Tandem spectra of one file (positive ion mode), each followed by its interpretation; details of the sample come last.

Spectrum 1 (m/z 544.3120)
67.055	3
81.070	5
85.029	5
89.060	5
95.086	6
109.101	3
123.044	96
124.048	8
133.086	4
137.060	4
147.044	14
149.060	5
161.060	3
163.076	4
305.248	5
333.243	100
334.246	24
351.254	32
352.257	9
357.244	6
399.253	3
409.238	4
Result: C27H46NO10+; most likely C27H42O10 as [M+NH4]+. No structure assigned. Elutes at 4.5 min.
Chance of each structure for C27H42O10 [M+NH4]+: O=C(O)CCCCCCCCCCCCCCc1cc(O)cc(OC2OC(C(=O)O)C(O)C(O)C2O)c1 (in silico) (0.15); other (0.85)
Peak assignments: 351.254 C21H35O4+; 333.243 C21H33O3+; 305.248 C20H33O2+; 149.060 C9H9O2+; 147.044 C9H7O2+; 123.044 C7H7O2+; 95.086 C7H11+; 89.060 C4H9O2+; 85.029 C4H5O2+; 81.070 C6H9+

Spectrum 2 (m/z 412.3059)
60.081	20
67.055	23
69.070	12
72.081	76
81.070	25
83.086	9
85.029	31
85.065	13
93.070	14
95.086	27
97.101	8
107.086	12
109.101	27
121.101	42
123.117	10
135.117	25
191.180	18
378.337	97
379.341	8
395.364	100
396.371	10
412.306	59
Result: Ion formula C23H42NO5+; adduct and structure open. A better scan would help confirm this. Elutes at 4.5 min.
Peak assignments: 412.306 precursor; 191.180 C14H23+; 135.117 C10H15+; 123.117 C9H15+; 121.101 C9H13+; 109.101 C8H13+; 107.086 C8H11+; 97.101 C7H13+; 95.086 C7H11+; 93.070 C7H9+; 85.065 C5H9O+; 85.029 C4H5O2+; 83.086 C6H11+; 81.070 C6H9+; 72.081 C4H10N+; 69.070 C5H9+; 67.055 C5H7+; 60.081 C3H10N+

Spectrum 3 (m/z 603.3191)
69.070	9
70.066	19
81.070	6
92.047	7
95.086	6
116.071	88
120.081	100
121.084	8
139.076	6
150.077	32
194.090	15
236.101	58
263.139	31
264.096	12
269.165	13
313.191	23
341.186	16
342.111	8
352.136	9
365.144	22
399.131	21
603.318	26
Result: Low-mass fragments fit 150.077 C5H12NO4+, 139.076 C8H11O2+, 120.081 C8H10N+, 116.071 C5H10NO2+, 95.086 C7H11+, 81.070 C6H9+, 70.066 C4H8N+, 69.070 C5H9+. No formula scored well. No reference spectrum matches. Elutes at 4.5 min.

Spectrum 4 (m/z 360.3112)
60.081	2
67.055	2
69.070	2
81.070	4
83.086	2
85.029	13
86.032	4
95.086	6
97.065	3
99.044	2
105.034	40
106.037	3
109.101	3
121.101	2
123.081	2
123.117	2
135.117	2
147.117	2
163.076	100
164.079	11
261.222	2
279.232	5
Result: Ion formula probably C20H42NO4+. This spectrum alone may not be enough to confirm it. Elutes at 4.5 min.

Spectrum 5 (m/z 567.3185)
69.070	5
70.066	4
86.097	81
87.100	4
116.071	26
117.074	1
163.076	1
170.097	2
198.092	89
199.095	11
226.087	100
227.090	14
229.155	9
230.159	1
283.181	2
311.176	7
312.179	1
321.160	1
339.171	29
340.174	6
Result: Low-mass fragments fit 116.071 C5H10NO2+, 86.097 C5H12N+. Ranked ion formulas (unconfirmed): C31H43N4O6+ (92% of fragment height). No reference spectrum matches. Elutes at 4.5 min.

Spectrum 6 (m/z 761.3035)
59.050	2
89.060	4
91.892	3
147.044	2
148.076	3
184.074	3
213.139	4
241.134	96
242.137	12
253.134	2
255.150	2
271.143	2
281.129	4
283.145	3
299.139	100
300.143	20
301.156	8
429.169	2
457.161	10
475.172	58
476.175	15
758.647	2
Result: C39H45N4O12+; most likely C39H44N4O12 as [M+H]+. No structure assigned. Likely class: Tetrapyrroles and derivatives. Elutes at 4.5 min.
Chance of each structure for C39H44N4O12 [M+H]+: Bilirubin glucuronide, C=CC1=C(C)C(=Cc2[nH]c(Cc3[nH]c(C=C4NC(=O)C(C)=C4C=C)c(C)c3CCC(=O)O)c(CCC(=O)OC3OC(C(=O)O)C(O)C(O)C3O)c2C)NC1=O (0.25); mono(glucosyluronic acid)bilirubin, C=CC1=C(C)C(=Cc2[nH]c(Cc3[nH]c(C=C4NC(=O)C(C)=C4C=C)c(C)c3CCC(=O)OC3OC(C(=O)O)C(O)C(O)C3O)c(CCC(=O)O)c2C)NC1=O (0.21); C=CC1=C(C)C(=Cc2[nH]c(Cc3[nH]c(C=C4NC(=O)C(C)=C4C=C)c(C)c3CCC(=O)O)c(CCC(=O)OC3C(O)OC(C(=O)O)C(O)C3O)c2C)NC1=O (0.06); other (0.48)
Peak assignments: 475.172 C23H27N2O9+; 457.161 C23H25N2O8+; 301.156 C17H21N2O3+; 299.139 C17H19N2O3+; 281.129 C17H17N2O2+; 241.134 C15H17N2O+

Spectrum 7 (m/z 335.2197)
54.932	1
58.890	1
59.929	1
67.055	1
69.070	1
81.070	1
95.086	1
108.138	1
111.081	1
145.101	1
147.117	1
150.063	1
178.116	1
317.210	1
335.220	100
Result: Ion formula probably C18H32NaO4+. Elutes at 4.5 min.
Peak assignments: 335.220 precursor; 317.210 C18H30NaO3+; 147.117 C11H15+; 145.101 C11H13+; 111.081 C7H11O+; 95.086 C7H11+; 81.070 C6H9+; 69.070 C5H9+; 67.055 C5H7+

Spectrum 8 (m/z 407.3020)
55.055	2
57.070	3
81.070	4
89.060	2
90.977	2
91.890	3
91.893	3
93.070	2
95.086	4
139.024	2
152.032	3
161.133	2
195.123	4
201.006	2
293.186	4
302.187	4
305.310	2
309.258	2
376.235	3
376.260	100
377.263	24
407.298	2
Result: Losses from the precursor: CH5N to 376.260. Ranked ion formulas (unconfirmed): C22H39N4O3+ (52% of fragment height). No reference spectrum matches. Elutes at 4.5 min.

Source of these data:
Organism: Mus musculus
Instrument: Q Exactive
Method: C18 positive mode DDA Q Exactive
Material: feces
Dataset: Maternal Infant Mouse Antibiotics
Tags: antibiotics, milk
